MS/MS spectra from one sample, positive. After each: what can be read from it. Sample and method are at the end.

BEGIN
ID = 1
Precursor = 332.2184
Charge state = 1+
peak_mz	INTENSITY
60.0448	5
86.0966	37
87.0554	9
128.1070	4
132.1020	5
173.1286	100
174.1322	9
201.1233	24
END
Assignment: Tentatively Ser-Ile-Leu, CCC(C)C(NC(=O)C(N)CO)C(=O)NC(CC(C)C)C(=O)O or a related isomer (C15H29N3O5, [M+H]+). Likely class: Carboxylic acids and derivatives. tR 2.3 min.
Fragment ions: 60.0448 C2H6NO+ | 86.0966 C5H12N+ | 87.0554 C3H7N2O+ | 128.1070 C7H14NO+ | 132.1020 C6H14NO2+ | 173.1286 C8H17N2O2+ (C7H13NO3 lost) | 201.1233 C9H17N2O3+ (C6H13NO2 lost)
Structure candidates for C15H29N3O5 [M+H]+, most likely first: Ser-Ile-Ile, CCC(C)C(NC(=O)C(NC(=O)C(N)CO)C(C)CC)C(=O)O, p=16% | Ser-Ile-Leu, CCC(C)C(NC(=O)C(N)CO)C(=O)NC(CC(C)C)C(=O)O, p=10% | Ser-Leu-Leu, CC(C)CC(NC(=O)C(CC(C)C)NC(=O)C(N)CO)C(=O)O, p=4% | Ser-Leu-Ile, CCC(C)C(NC(=O)C(CC(C)C)NC(=O)C(N)CO)C(=O)O, p=4% | something else, p=66%

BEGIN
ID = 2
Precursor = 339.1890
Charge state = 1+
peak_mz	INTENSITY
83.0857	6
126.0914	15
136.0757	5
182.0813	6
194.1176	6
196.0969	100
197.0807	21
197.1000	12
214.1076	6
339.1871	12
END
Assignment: Best ion formula, uncertain: C17H27N2O5+. This scan alone may not settle the call. tR 2.3 min.
Fragment ions: 83.0857 C6H11+ | 126.0914 C7H12NO+ | 136.0757 C8H10NO+ | 182.0813 C9H12NO3+ (C8H15NO2 lost) | 194.1176 C11H16NO2+ (C6H11NO3 lost) | 196.0969 C10H14NO3+ (C7H13NO2 lost) | 197.0807 C10H13O4+ (C7H14N2O lost) | 214.1076 C10H16NO4+ (C7H11NO lost)

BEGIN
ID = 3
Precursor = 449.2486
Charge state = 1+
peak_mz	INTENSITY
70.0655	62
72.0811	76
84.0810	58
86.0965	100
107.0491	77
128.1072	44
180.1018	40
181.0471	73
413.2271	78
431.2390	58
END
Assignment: Precursor loses H2O to 431.2390, 2 H2O to 413.2271. Fragments with one fitting formula: 86.0965 C5H12N+, 84.0810 C5H10N+, 72.0811 C4H10N+, 70.0655 C4H8N+. Formula: undetermined. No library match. tR 2.3 min.

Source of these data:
Source: Rattus norvegicus
Mass spectrometer: Q Exactive
Preparation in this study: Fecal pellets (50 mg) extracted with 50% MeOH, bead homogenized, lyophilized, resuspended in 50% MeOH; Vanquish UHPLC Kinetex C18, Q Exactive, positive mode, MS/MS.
Material: feces
Dataset: ONR RatStudy
Accession: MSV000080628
